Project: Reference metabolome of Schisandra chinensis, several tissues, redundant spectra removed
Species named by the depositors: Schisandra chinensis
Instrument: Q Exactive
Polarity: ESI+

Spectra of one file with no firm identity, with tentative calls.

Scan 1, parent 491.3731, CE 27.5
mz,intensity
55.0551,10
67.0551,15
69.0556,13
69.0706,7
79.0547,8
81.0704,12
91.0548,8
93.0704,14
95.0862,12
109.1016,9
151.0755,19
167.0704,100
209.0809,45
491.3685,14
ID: Peaks explained: 209.0809 C11H13O4+, 167.0704 C9H11O3+, 151.0755 C9H11O2+, 67.0551 C5H7+. Ion C30H51O5+, likely [M+H]+ of C30H50O5; structure open.

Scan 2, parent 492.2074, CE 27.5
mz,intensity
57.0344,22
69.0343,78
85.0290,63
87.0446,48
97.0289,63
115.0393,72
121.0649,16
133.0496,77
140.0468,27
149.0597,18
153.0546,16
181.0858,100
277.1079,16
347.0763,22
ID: Fragments: 181.0858 C10H13O3+, 69.0343 C4H5O+. [M+NH4]+ of C21H30O12; a weak lead is C=CCc1cc(OC)c(O)c(OC2OC(COC3OCC(O)(CO)C3O)C(O)C(O)C2O)c1 or something close to it. Likely class: Organooxygen compounds.

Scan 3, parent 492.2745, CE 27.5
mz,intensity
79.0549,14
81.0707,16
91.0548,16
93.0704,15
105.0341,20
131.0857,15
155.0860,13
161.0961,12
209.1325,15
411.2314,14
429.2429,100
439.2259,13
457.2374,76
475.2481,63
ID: Mass differences fit NH3 to 475.2481, H2O + NH3 to 457.2374. Tentative composition C30H38NO5+.

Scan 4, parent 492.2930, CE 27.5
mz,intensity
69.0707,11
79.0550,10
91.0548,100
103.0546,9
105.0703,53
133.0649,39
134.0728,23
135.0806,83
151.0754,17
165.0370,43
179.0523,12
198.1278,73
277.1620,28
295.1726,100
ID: Fragment formulas: 295.1726 C17H27O2S+, 198.1278 C14H16N+, 135.0806 C9H11O+, 91.0548 C7H7+. Tentative composition C31H42NO2S+.

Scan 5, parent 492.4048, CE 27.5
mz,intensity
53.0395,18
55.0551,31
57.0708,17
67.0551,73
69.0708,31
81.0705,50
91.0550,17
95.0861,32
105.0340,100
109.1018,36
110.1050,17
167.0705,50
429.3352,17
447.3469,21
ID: Mass differences fit C2H7N to 447.3469. Fragment formulas: 167.0705 C9H11O3+, 109.1018 C8H13+, 105.0340 C7H5O+, 95.0861 C7H11+, 81.0705 C6H9+, 67.0551 C5H7+. Tentative composition C30H54NO4+.

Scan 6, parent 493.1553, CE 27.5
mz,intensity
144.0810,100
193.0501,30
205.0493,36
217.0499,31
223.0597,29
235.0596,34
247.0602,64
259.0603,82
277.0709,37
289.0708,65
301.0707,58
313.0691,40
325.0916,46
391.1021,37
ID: Fragments: 325.0916 C15H17O8+, 259.0603 C14H11O5+, 247.0602 C13H11O5+. Ion C20H29O14+, likely [M+H]+ of C20H28O14; structure open. Likely class: Organooxygen compounds.
Ranked candidates for C20H28O14 [M+H]+: CC(=O)c1c(O)c(C2OC(CO)C(O)C(O)C2O)c(O)c(C2OC(CO)C(O)C(O)C2O)c1O (0.49); something else (0.51)

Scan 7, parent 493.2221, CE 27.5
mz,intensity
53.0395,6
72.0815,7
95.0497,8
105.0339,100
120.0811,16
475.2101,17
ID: Small ions: 120.0811 C8H10N+, 95.0497 C6H7O+. Possible markers: 120.0811 (phenylalanine immonium). No formula scored well. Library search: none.

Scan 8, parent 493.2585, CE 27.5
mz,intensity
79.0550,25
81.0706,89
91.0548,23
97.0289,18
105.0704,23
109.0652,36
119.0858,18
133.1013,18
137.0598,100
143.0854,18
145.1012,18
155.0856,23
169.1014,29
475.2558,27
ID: Fragment formulas: 169.1014 C13H13+, 137.0598 C8H9O2+, 109.0652 C7H9O+, 81.0706 C6H9+. Tentative composition C30H37O6+.

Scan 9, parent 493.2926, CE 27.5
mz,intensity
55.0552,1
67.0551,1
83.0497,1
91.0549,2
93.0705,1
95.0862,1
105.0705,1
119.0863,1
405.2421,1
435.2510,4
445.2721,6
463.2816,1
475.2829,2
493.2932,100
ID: Mass differences fit H2O to 475.2829, CH2O to 463.2816. Fragments: 445.2721 C28H38NaO3+, 435.2510 C26H36NaO4+. Tentative composition C29H42NaO5+.

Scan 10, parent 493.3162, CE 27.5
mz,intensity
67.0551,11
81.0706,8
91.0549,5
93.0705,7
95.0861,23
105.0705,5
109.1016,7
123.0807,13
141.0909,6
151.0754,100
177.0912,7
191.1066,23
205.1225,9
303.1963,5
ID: Fragments: 205.1225 C13H17O2+, 191.1066 C12H15O2+, 151.0754 C9H11O2+, 123.0807 C8H11O+, 95.0861 C7H11+, 67.0551 C5H7+. Ion C28H45O7+, likely [M+H]+ of C28H44O7; structure open. Likely class: Prenol lipids.

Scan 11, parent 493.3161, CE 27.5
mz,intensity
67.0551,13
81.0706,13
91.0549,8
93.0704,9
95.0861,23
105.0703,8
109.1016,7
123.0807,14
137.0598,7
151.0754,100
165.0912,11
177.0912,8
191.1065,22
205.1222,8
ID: Main product ions: 151.0754 C9H11O2+, 95.0861 C7H11+. Ion C28H45O7+, likely [M+H]+ of C28H44O7; structure open. Likely class: Prenol lipids.

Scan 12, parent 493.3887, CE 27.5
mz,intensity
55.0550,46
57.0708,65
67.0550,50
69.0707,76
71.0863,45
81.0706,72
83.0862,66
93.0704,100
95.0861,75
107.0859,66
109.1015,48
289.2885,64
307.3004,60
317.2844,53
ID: Fragment formulas: 93.0704 C7H9+, 69.0707 C5H9+. Tentative composition C30H53O5+.

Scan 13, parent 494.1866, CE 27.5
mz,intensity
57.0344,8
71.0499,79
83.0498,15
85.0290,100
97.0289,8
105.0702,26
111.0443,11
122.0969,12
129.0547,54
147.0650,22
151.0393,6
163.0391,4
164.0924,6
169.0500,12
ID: Assigned ions: 129.0547 C6H9O3+, 105.0702 C8H9+, 85.0290 C4H5O2+, 71.0499 C4H7O+. [M+NH4]+ of C20H28O13; a weak lead is COc1cc(C(=O)O)ccc1OC1OC(CO)C(O)C(O)C1OC1OC(C)C(O)C(O)C1O or something close to it. Likely class: Tannins.

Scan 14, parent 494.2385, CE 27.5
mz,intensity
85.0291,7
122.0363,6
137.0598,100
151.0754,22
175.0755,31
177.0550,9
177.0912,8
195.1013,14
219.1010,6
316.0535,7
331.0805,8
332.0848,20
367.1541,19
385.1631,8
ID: Peaks explained: 367.1541 C22H23O5+, 175.0755 C11H11O2+, 151.0754 C9H11O2+, 137.0598 C8H9O2+. Tentative composition C25H36NO9+.

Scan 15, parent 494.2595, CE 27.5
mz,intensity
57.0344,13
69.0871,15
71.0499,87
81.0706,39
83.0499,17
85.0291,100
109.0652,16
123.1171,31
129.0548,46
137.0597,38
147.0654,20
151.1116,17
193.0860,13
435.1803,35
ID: Fragment formulas: 129.0548 C6H9O3+, 85.0291 C4H5O2+, 71.0499 C4H7O+. Ion C22H40NO11+, likely [M+NH4]+ of C22H36O11; structure open.
Ranked candidates for C22H36O11 [M+NH4]+: CC(C)=CCCC(C)=CC(=O)OC1OC(COC2OC(C)C(O)C(O)C2O)C(O)C(O)C1O (0.14); something else (0.86)

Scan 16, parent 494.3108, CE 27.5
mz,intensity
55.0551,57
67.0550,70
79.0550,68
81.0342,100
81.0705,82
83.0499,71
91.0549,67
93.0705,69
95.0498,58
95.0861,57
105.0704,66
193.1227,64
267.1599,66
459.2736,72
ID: Mass differences fit H2O + NH3 to 459.2736. Peaks explained: 459.2736 C27H39O6+, 81.0705 C6H9+, 81.0342 C5H5O+. Ion C27H44NO7+, likely [M+NH4]+ of C27H40O7; structure open.

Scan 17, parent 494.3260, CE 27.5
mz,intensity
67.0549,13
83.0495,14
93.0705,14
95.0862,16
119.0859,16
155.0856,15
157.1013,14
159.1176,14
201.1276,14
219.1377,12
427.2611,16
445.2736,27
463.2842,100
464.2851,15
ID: Mass differences fit CH5N to 463.2842. Candidate ion formulas, none certain: C31H44NO4+, score 0.62. If C31H44NO4+: fragments: 463.2842 C30H39O4+, 445.2736 C30H37O3+, 155.0856 C12H11+, 119.0859 C9H11+, 95.0862 C7H11+, 83.0495 C5H7O+. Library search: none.

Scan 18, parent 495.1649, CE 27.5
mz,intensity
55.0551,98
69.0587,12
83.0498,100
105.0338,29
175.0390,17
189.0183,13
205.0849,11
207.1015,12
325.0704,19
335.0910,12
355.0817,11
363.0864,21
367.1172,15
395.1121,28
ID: Assigned ions: 105.0338 C7H5O+, 83.0498 C5H7O+, 55.0551 C4H7+. Tentative composition C27H27O9+.

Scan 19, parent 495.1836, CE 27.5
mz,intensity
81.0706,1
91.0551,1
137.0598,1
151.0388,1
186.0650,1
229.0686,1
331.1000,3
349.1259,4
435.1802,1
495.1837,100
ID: Mass differences fit C6H10O4 to 349.1259. Assigned ions: 349.1259 C16H22NaO7+, 331.1000 C12H20NaO9+. [M+Na]+ of C22H32O11; a weak lead is Eugenol rutinoside, C=CCc1ccc(OC2OC(COC3OC(C)C(O)C(O)C3O)C(O)C(O)C2O)c(OC)c1 or something close to it.
Ranked candidates for C22H32O11 [M+Na]+: Eugenol rutinoside, C=CCc1ccc(OC2OC(COC3OC(C)C(O)C(O)C3O)C(O)C(O)C2O)c(OC)c1 (0.16); something else (0.84)

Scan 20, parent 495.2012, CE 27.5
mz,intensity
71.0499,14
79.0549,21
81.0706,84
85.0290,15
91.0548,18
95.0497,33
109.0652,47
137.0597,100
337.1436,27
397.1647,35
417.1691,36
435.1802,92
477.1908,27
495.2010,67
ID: Mass differences fit H2O to 477.1908, C2H4O2 to 435.1802. Fragment formulas: 435.1802 C26H27O6+, 137.0597 C8H9O2+, 81.0706 C6H9+. Tentative composition C28H31O8+.

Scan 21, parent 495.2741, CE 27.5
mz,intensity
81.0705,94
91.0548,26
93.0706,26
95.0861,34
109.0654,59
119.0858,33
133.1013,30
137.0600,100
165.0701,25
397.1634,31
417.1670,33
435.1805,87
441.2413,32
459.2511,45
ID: Main product ions: 137.0600 C8H9O2+, 109.0654 C7H9O+, 81.0705 C6H9+. Tentative composition C30H39O6+.
Ranked candidates for C30H42O8 [M+H-2H2O]+: Proscillaridin, CC1OC(OC2C=C3CCC4C(CCC5(C)C(c6ccc(=O)oc6)CCC45O)C3(C)CC2)C(O)C(O)C1O (0.10); something else (0.90)

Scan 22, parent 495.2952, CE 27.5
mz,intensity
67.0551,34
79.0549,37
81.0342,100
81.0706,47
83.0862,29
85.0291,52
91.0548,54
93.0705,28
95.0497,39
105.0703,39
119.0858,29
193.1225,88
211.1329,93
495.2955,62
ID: Assigned ions: 211.1329 C12H19O3+, 193.1225 C12H17O2+, 91.0548 C7H7+, 81.0342 C5H5O+. Tentative composition C27H43O8+.

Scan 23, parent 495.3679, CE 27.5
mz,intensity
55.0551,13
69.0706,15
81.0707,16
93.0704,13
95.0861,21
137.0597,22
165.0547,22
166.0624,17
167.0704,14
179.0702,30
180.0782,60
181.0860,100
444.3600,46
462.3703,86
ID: Candidate ion formulas, none certain: C29H51O6+, score 0.81. Top candidate: [M+H]+ of C29H50O6. If C29H51O6+: main product ions: 181.0860 C10H13O3+, 179.0702 C10H11O3+, 137.0597 C8H9O2+. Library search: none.

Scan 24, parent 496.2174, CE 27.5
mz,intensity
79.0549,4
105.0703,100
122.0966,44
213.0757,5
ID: Assigned ions: 122.0966 C8H12N+, 105.0703 C8H9+. Tentative composition C24H34NO10+.

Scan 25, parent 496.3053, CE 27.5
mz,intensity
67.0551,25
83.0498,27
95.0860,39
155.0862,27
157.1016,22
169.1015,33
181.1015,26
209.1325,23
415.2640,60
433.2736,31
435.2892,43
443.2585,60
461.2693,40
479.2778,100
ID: Mass differences fit H2O + NH3 to 461.2693. Fragments: 443.2585 C30H35O3+, 435.2892 C29H39O3+, 415.2640 C29H35O2+. Tentative composition C30H42NO5+.

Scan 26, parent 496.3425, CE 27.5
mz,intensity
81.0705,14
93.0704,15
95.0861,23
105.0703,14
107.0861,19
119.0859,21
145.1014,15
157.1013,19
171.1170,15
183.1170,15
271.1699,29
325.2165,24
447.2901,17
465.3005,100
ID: Mass differences fit CH5N to 465.3005. Fragment formulas: 465.3005 C30H41O4+, 325.2165 C22H29O2+, 271.1699 C18H23O2+. Tentative composition C31H46NO4+.

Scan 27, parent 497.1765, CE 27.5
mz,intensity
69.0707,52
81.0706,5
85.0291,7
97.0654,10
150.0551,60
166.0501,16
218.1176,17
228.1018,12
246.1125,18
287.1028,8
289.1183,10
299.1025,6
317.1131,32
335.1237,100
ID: Mass differences fit C6H10O5 to 335.1237, C6H12O6 to 317.1131. Fragment formulas: 335.1237 C16H19N2O6+, 150.0551 C8H8NO2+, 69.0707 C5H9+. Ion C22H29N2O11+, likely [M+H]+ of C22H28N2O11; structure open.

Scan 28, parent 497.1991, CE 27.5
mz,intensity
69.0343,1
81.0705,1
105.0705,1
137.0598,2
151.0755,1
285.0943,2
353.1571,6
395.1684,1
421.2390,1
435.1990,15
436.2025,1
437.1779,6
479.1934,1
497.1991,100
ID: Mass differences fit C2H4O2 to 437.1779. Main product ions: 437.1779 C20H30NaO9+, 435.1990 C21H32NaO8+, 353.1571 C16H26NaO7+. Tentative composition C22H34NaO11+.

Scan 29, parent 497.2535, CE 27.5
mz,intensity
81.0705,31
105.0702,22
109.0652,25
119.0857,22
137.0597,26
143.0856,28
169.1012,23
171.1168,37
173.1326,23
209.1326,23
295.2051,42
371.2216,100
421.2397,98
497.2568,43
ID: Small ions: 173.1326 C13H17+, 171.1168 C13H15+, 169.1012 C13H13+, 143.0856 C11H11+, 109.0652 C7H9O+. No formula scored well. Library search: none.
